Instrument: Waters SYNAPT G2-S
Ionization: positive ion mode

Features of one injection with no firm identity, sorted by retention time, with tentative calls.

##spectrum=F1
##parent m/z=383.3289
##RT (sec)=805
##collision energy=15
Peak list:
91.0537 ... 0.06 = C7H7+; 95.0848 ... 0.11 = C7H11+; 105.0689 ... 0.04 = C8H9+; 107.0486 ... 0.05 = C7H7O+
109.0988 ... 0.03 = C8H13+; 109.1041 ... 0.04; 133.1015 ... 0.04 = C10H13+; 135.1163 ... 0.03 = C10H15+
142.0803 ... 0.04; 143.0862 ... 0.04 = C11H11+; 144.0918 ... 0.03; 157.1017 ... 0.04 = C12H13+
159.1182 ... 0.04; 183.1160 ... 0.07 = C14H15+; 185.1282 ... 0.05; 216.0419 ... 0.03
244.2235 ... 0.04; 245.2231 ... 0.03 = C18H29+; 267.2113 ... 0.03 = C20H27+; 304.1373 ... 0.03
365.3157 ... 0.06 = C27H41+ loss of H2O; 383.3292 ... 1.00 = C27H43O+ precursor
Best ion formula, uncertain: C27H43O+.

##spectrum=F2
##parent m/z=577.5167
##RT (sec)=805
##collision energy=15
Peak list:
81.0703 ... 0.01 = C6H9+; 93.0697 ... 0.03 = C7H9+; 95.0859 ... 0.06 = C7H11+; 97.0995 ... 0.01 = C7H13+
109.1008 ... 0.02 = C8H13+; 113.0565 ... 0.02; 121.1018 ... 0.03 = C9H13+; 123.1172 ... 0.03 = C9H15+
149.1341 ... 0.01; 247.2417 ... 0.03 = C18H31+; 265.2545 ... 0.01 = C18H33O+; 273.0336 ... 0.01
321.2872 ... 0.02; 377.0971 ... 0.01; 393.8687 ... 0.01; 397.3087 ... 0.01
398.1534 ... 0.01; 482.4863 ... 0.02; 507.5930 ... 0.01; 522.7635 ... 0.01
536.3481 ... 0.01; 577.5157 ... 1.00 = C37H69O4+ precursor
Best ion formula, uncertain: C37H69O4+.

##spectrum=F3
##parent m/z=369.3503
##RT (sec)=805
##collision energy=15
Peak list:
67.0557 ... 0.16 = C5H7+; 68.0581 ... 0.15; 81.0700 ... 0.49 = C6H9+; 91.0554 ... 0.26 = C7H7+
105.0700 ... 0.62 = C8H9+; 107.0860 ... 0.78 = C8H11+; 109.1017 ... 0.53 = C8H13+; 119.0854 ... 0.22 = C9H11+
121.0994 ... 0.22 = C9H13+; 133.1000 ... 0.31 = C10H13+; 135.1145 ... 0.20 = C10H15+; 147.1165 ... 1.00 = C11H15+
148.1191 ... 0.21; 156.0203 ... 0.23; 161.1295 ... 0.49; 162.1325 ... 0.20
166.1404 ... 0.15; 215.1761 ... 0.27 = C16H23+; 257.1923 ... 0.16; 284.1039 ... 0.18
298.8260 ... 0.24; 369.3459 ... 0.25 = C27H45+ precursor
Best ion formula, uncertain: C27H45+.

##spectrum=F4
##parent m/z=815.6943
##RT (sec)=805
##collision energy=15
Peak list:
86.0961 ... 0.09 = C5H12N+; 119.0832 ... 0.03; 125.0000 ... 0.11 = C2H6O4P+; 184.0731 ... 1.00
185.0762 ... 0.02; 186.0784 ... 0.04; 193.0876 ... 0.03; 375.2491 ... 0.02
497.3831 ... 0.02; 521.3809 ... 0.04; 530.5475 ... 0.02; 554.9460 ... 0.03
589.4799 ... 0.04; 615.5018 ... 0.02; 616.5070 ... 0.04; 633.2579 ... 0.03
671.4738 ... 0.04; 716.1829 ... 0.03; 718.6880 ... 0.02; 729.3126 ... 0.03
783.0854 ... 0.02; 815.6952 ... 0.31 = C47H96N2O6P+ precursor
Probably SM 42:1;O2, C47H95N2O6P, as [M+H]+. The spectrum may be mixed.

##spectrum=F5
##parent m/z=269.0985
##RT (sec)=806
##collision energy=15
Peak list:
105.0691 ... 0.06 = C8H9+; 149.0701 ... 0.06; 152.0615 ... 0.07; 165.0695 ... 0.15 = C13H9+
184.0341 ... 0.51; 193.0641 ... 0.06 = C14H9O+ loss of C3H8S; 197.0415 ... 0.37 = C13H9S+ loss of C4H8O; 212.0284 ... 0.16
213.0365 ... 0.68 = C13H9OS+ loss of C4H8; 214.0392 ... 0.18; 225.0353 ... 0.41 = C14H9OS+ loss of C3H8; 226.0422 ... 0.23
227.0455 ... 0.06; 238.0435 ... 0.08; 239.0455 ... 0.06; 239.0525 ... 0.07 = C15H11OS+ loss of C2H6
240.0555 ... 0.06; 240.0634 ... 0.07; 241.0676 ... 1.00 = C15H13OS+ loss of C2H4; 242.0714 ... 0.26
253.0667 ... 0.07 = C16H13OS+ loss of CH4; 269.0995 ... 0.95 = C17H17OS+ precursor
2,4-Diethyl-thioxanthen-9-one, CCc1cc(CC)c2sc3ccccc3c(=O)c2c1; C17H16OS, [M+H]+. No standard was run. Likely class: Benzothiophenes. A better scan would help confirm this.
Chance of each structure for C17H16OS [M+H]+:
2,4-Diethyl-thioxanthen-9-one, CCc1cc(CC)c2sc3ccccc3c(=O)c2c1, p=0.93
not listed, p=0.07

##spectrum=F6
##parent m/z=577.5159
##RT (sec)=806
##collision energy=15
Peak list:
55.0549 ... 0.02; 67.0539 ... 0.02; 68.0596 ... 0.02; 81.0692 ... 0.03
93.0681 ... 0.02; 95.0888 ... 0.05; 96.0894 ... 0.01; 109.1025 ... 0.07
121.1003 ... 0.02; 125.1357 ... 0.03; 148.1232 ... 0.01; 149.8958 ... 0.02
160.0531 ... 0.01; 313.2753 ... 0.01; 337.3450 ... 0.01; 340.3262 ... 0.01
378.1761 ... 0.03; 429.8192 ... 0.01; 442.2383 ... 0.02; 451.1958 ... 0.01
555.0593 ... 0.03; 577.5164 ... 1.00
Ion formula C37H69O4+; adduct and structure open. A better scan would help confirm this.

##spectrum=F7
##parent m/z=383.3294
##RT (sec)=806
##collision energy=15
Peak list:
81.0697 ... 0.03 = C6H9+; 91.0568 ... 0.04; 95.0852 ... 0.04 = C7H11+; 105.0690 ... 0.02 = C8H9+
106.9103 ... 0.04; 115.0581 ... 0.02; 117.0696 ... 0.06 = C9H9+; 119.0860 ... 0.02 = C9H11+
131.0857 ... 0.03 = C10H11+; 133.0975 ... 0.02; 141.0698 ... 0.02 = C11H9+; 143.0859 ... 0.06 = C11H11+
145.1032 ... 0.04; 147.0823 ... 0.02; 147.1168 ... 0.03 = C11H15+; 157.0997 ... 0.09 = C12H13+
169.1018 ... 0.02 = C13H13+; 256.2160 ... 0.02; 271.2075 ... 0.02 = C19H27O+; 313.2080 ... 0.02
341.1615 ... 0.02; 383.3299 ... 1.00 = C27H43O+ precursor
Best ion formula, uncertain: C27H43O+.
Chance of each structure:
alfacalcidol, C=C1C(=CC=C2CCCC3(C)C2CCC3C(C)CCCC(C)C)CC(O)CC1O as [M+H-H2O]+, p=0.13
CC(C)CCCC(C)C1CCC2C3=CC=C4CC(O)C=CC4(C)C3CCC21C as [M+H]+, p=0.09
cholest-5-ene-3beta,7alpha,26-triol, CC(CO)CCCC(C)C1CCC2C3C(O)C=C4CC(O)CCC4(C)C3CCC12C as [M+H-2H2O]+, p=0.06
CC(C)CCCC(C)C1CCC2C3C(O)C=C4CC(O)CCC4(CO)C3CCC12C as [M+H-2H2O]+, p=0.03
not listed, p=0.69

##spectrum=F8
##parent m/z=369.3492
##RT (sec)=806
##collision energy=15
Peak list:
83.0822 ... 0.10; 91.0535 ... 0.28 = C7H7+; 93.0559 ... 0.09; 94.0743 ... 0.12
95.0859 ... 0.07 = C7H11+; 105.0690 ... 0.12 = C8H9+; 109.0993 ... 0.11 = C8H13+; 111.0445 ... 0.09
115.0545 ... 0.08 = C9H7+; 119.0817 ... 0.10; 119.0868 ... 0.14 = C9H11+; 120.0551 ... 0.08
121.1009 ... 0.16 = C9H13+; 133.1024 ... 0.37 = C10H13+; 135.1212 ... 0.15; 138.0858 ... 0.08
145.1008 ... 0.11 = C11H13+; 147.1157 ... 0.47 = C11H15+; 148.1232 ... 0.08; 161.1329 ... 0.33 = C12H17+
204.9112 ... 0.12; 369.3492 ... 1.00 = C27H45+ precursor
Best ion formula, uncertain: C27H45+.
Chance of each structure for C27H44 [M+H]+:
CC(C)CCCC(C)C1CCC2C3C=CC4=CCCCC4(C)C3CCC12C, p=0.10
Cholesta-3,5-diene, CC(C)CCCC(C)C1CCC2C3CC=C4C=CCCC4(C)C3CCC12C, p=0.07
CC(C)CCCC(C)C1CCC2C3C(CCC12C)C1(C)CCC=CC12CC32, p=0.04
not listed, p=0.79

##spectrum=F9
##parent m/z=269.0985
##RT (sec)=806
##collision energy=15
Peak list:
139.1136 ... 0.05; 145.1010 ... 0.08 = C11H13+; 152.0620 ... 0.21; 153.0669 ... 0.12
165.0666 ... 0.05; 165.0706 ... 0.06 = C13H9+; 184.0335 ... 0.72; 186.0285 ... 0.05
193.0638 ... 0.12 = C14H9O+ loss of C3H8S; 197.0424 ... 0.16 = C13H9S+ loss of C4H8O; 212.0276 ... 0.14; 213.0354 ... 1.00 = C13H9OS+ loss of C4H8
225.0354 ... 0.47 = C14H9OS+ loss of C3H8; 226.0404 ... 0.23; 226.0485 ... 0.06; 238.0432 ... 0.07
239.0518 ... 0.23 = C15H11OS+ loss of C2H6; 240.0600 ... 0.16; 241.0674 ... 0.85 = C15H13OS+ loss of C2H4; 242.0712 ... 0.16
253.0667 ... 0.06 = C16H13OS+ loss of CH4; 269.0984 ... 0.80 = C17H17OS+ precursor
2,4-Diethyl-thioxanthen-9-one, CCc1cc(CC)c2sc3ccccc3c(=O)c2c1; C17H16OS, [M+H]+. No standard was run. Likely class: Benzothiophenes. A better scan would help confirm this.
Chance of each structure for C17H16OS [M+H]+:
2,4-Diethyl-thioxanthen-9-one, CCc1cc(CC)c2sc3ccccc3c(=O)c2c1, p=0.93
not listed, p=0.07

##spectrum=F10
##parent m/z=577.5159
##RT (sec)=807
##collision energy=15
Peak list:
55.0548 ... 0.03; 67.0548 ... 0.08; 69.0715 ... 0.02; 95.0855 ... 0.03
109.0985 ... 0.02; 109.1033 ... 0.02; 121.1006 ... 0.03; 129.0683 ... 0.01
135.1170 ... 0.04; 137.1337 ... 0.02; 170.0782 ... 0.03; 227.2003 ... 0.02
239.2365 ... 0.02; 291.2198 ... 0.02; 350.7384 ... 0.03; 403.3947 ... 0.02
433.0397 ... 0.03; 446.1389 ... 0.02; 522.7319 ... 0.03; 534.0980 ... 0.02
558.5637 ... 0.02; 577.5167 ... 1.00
Best ion formula, uncertain: C37H69O4+.

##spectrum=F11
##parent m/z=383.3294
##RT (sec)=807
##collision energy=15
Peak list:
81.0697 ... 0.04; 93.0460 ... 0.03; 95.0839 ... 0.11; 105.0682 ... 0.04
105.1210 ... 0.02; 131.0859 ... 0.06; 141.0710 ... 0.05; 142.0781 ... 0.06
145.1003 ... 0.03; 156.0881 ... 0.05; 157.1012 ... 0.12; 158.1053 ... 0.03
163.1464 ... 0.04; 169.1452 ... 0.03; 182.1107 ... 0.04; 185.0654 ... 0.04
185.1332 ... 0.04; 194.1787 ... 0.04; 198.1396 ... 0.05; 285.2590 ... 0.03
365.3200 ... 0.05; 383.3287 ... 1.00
Losses from the precursor: H2O to 365.3200. Formula candidates: C22H43N2O3+ (85% of fragment height).

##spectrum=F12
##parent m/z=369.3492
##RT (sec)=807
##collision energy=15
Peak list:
81.0685 ... 0.38 = C6H9+; 91.0546 ... 0.45 = C7H7+; 93.0711 ... 0.56 = C7H9+; 95.0849 ... 0.44 = C7H11+
105.0712 ... 0.49 = C8H9+; 108.0878 ... 0.28; 109.1002 ... 0.41 = C8H13+; 119.0853 ... 0.67 = C9H11+
123.1172 ... 0.43 = C9H15+; 145.1038 ... 0.54; 147.1165 ... 1.00 = C11H15+; 149.1315 ... 0.78 = C11H17+
161.1324 ... 0.69 = C12H17+; 163.1492 ... 0.34 = C12H19+; 175.1472 ... 0.69 = C13H19+; 184.0701 ... 0.28
187.1463 ... 0.39 = C14H19+; 215.1819 ... 0.51; 229.1887 ... 0.28; 243.2131 ... 0.31
245.2236 ... 0.30 = C18H29+; 369.3502 ... 0.98 = C27H45+ precursor
Best ion formula, uncertain: C27H45+.

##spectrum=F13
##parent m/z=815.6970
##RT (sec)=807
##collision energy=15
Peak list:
86.0958 ... 0.07 = C5H12N+; 124.9994 ... 0.09; 183.0777 ... 0.03; 184.0730 ... 1.00
185.0772 ... 0.07; 521.3831 ... 0.02; 629.4707 ... 0.03; 815.6962 ... 0.26 = C47H96N2O6P+ precursor
Probably SM 42:1;O2, C47H95N2O6P, as [M+H]+. The spectrum may be mixed.

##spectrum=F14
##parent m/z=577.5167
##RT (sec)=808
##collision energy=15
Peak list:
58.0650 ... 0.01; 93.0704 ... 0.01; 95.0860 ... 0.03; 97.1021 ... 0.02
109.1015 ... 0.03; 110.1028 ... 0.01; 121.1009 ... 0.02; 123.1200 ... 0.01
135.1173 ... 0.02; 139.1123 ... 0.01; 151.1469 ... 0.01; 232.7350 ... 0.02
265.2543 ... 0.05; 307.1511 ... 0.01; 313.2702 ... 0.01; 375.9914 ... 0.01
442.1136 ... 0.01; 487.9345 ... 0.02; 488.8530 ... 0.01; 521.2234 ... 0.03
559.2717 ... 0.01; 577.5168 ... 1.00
Best ion formula, uncertain: C37H69O4+.

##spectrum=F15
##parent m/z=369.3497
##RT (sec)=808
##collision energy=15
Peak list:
79.0515 ... 0.32; 81.0681 ... 0.28 = C6H9+; 95.0841 ... 0.26 = C7H11+; 105.0710 ... 0.49 = C8H9+
107.0856 ... 0.33 = C8H11+; 119.0866 ... 0.47 = C9H11+; 121.1015 ... 0.23 = C9H13+; 131.0880 ... 0.21
135.1168 ... 0.42 = C10H15+; 147.1138 ... 0.67; 159.1154 ... 0.28 = C12H15+; 161.1325 ... 0.51 = C12H17+
162.1335 ... 0.21; 173.1291 ... 0.22; 175.1469 ... 0.56 = C13H19+; 176.8968 ... 0.19
203.1787 ... 0.30 = C15H23+; 257.0955 ... 0.24; 267.9961 ... 0.30; 272.2438 ... 0.25
352.2691 ... 0.18; 369.3521 ... 1.00 = C27H45+ precursor
Best ion formula, uncertain: C27H45+. A better scan would help confirm this.

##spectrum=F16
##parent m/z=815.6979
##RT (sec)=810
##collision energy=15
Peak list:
86.0964 ... 0.04; 125.0016 ... 0.06; 134.0846 ... 0.02; 184.0725 ... 1.00 = C5H15NO4P+
185.0780 ... 0.03; 283.2100 ... 0.03; 521.3846 ... 0.02; 774.4341 ... 0.03
815.6997 ... 0.28 = C47H96N2O6P+ precursor
C47H96N2O6P+; most likely C47H95N2O6P as [M+H]+. No structure assigned. The spectrum may be mixed.

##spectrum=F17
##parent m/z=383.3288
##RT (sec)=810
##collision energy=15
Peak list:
81.0696 ... 0.05 = C6H9+; 91.0537 ... 0.02 = C7H7+; 105.0700 ... 0.03 = C8H9+; 107.0480 ... 0.02 = C7H7O+
119.0852 ... 0.02 = C9H11+; 128.0602 ... 0.02; 131.0848 ... 0.04 = C10H11+; 135.0766 ... 0.01
142.0769 ... 0.03; 146.1047 ... 0.01; 147.1156 ... 0.02 = C11H15+; 157.1015 ... 0.05 = C12H13+
165.1667 ... 0.02; 179.0912 ... 0.02; 188.0015 ... 0.02; 193.1943 ... 0.02 = C14H25+
227.1790 ... 0.04 = C17H23+; 228.1105 ... 0.02; 327.0758 ... 0.02; 365.3133 ... 0.02
368.0667 ... 0.01; 383.3291 ... 1.00 = C27H43O+ precursor
Ion formula C27H43O+; adduct and structure open. A better scan would help confirm this.
Chance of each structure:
alfacalcidol, C=C1C(=CC=C2CCCC3(C)C2CCC3C(C)CCCC(C)C)CC(O)CC1O as [M+H-H2O]+, p=0.10
CC(C)CCCC(C)C1CCC2C3=CC=C4CC(=O)CCC4(C)C3CCC21C as [M+H]+, p=0.06
3,5-cholestadien-7-one, CC(C)CCCC(C)C1CCC2C3C(=O)C=C4C=CCCC4(C)C3CCC12C as [M+H]+, p=0.04
not listed, p=0.80

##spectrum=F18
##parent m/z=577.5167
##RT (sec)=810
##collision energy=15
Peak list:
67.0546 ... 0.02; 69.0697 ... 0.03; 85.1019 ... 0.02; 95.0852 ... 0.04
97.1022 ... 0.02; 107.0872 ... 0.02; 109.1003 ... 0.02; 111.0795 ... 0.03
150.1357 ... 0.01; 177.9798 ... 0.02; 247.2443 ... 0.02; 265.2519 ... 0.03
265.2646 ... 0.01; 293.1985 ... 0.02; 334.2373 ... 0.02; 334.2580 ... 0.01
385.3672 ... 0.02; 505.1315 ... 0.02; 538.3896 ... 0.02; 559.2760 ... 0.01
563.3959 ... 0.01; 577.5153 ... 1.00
Best ion formula, uncertain: C37H69O4+.

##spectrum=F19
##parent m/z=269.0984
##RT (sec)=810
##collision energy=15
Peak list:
152.0619 ... 0.08; 163.0203 ... 0.04 = C9H7OS+; 165.0670 ... 0.06; 184.0339 ... 0.51
196.0340 ... 0.10; 197.0400 ... 0.18 = C13H9S+ loss of C4H8O; 198.0456 ... 0.07; 212.0220 ... 0.05
212.0308 ... 0.10; 213.0368 ... 0.90 = C13H9OS+ loss of C4H8; 214.0374 ... 0.12; 215.0329 ... 0.06
223.0544 ... 0.07 = C15H11S+ loss of C2H6O; 225.0360 ... 0.28 = C14H9OS+ loss of C3H8; 226.0407 ... 0.24; 227.0329 ... 0.06
239.0526 ... 0.08 = C15H11OS+ loss of C2H6; 240.0594 ... 0.08; 241.0667 ... 1.00 = C15H13OS+ loss of C2H4; 242.0706 ... 0.06
243.0649 ... 0.10; 269.0974 ... 0.67 = C17H17OS+ precursor
2,4-Diethyl-thioxanthen-9-one, CCc1cc(CC)c2sc3ccccc3c(=O)c2c1; C17H16OS, [M+H]+. No standard was run. A better scan would help confirm this.
Chance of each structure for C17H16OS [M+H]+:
2,4-Diethyl-thioxanthen-9-one, CCc1cc(CC)c2sc3ccccc3c(=O)c2c1, p=0.93
not listed, p=0.07

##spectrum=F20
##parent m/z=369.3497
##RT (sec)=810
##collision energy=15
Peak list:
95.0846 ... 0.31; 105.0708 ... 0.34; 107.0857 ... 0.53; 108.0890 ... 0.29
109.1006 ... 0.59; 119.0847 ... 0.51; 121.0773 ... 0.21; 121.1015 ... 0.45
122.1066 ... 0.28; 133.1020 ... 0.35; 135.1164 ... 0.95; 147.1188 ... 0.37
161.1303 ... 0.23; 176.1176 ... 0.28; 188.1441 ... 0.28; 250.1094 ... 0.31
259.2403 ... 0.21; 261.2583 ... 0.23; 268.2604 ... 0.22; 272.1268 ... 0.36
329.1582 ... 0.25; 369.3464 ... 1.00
Best ion formula, uncertain: C27H45+.

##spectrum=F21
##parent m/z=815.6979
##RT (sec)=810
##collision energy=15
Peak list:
86.0976 ... 0.09 = C5H12N+; 124.9995 ... 0.03; 184.0734 ... 1.00; 185.0699 ... 0.03
185.0781 ... 0.04; 186.0776 ... 0.04; 278.2461 ... 0.02; 351.2148 ... 0.02
460.0194 ... 0.03; 519.3571 ... 0.04; 589.4813 ... 0.03; 755.4023 ... 0.02
797.5486 ... 0.02; 815.6976 ... 0.24 = C47H96N2O6P+ precursor
C47H96N2O6P+; most likely C47H95N2O6P as [M+H]+. No structure assigned. The spectrum may be mixed.

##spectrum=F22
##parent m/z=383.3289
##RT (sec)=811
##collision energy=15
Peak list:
77.0394 ... 0.02 = C6H5+; 81.0707 ... 0.02 = C6H9+; 91.0541 ... 0.03 = C7H7+; 95.0845 ... 0.03 = C7H11+
107.0470 ... 0.03 = C7H7O+; 107.0838 ... 0.03 = C8H11+; 121.0989 ... 0.04 = C9H13+; 133.1062 ... 0.03
135.1167 ... 0.03 = C10H15+; 142.0762 ... 0.02; 144.0899 ... 0.04; 145.0996 ... 0.02 = C11H13+
147.1183 ... 0.07; 157.1017 ... 0.04 = C12H13+; 167.9345 ... 0.02; 174.1391 ... 0.02
187.1484 ... 0.03 = C14H19+; 197.1211 ... 0.03; 198.9310 ... 0.04; 271.2069 ... 0.03 = C19H27O+
364.7726 ... 0.03; 383.3302 ... 1.00 = C27H43O+ precursor
Ion formula C27H43O+; adduct and structure open. A better scan would help confirm this.
Chance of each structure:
Cholest-4,6-Dien-3-One, CC(C)CCCC(C)C1CCC2C3C=CC4=CC(=O)CCC4(C)C3CCC12C as [M+H]+, p=0.15
CC(C)CCCC(C)C1CCC2C3=CC(=O)C45CC4CCC5(C)C3CCC21C as [M+H]+, p=0.10
3,5-cholestadien-7-one, CC(C)CCCC(C)C1CCC2C3C(=O)C=C4C=CCCC4(C)C3CCC12C as [M+H]+, p=0.05
alfacalcidol, C=C1C(=CC=C2CCCC3(C)C2CCC3C(C)CCCC(C)C)CC(O)CC1O as [M+H-H2O]+, p=0.05
not listed, p=0.65
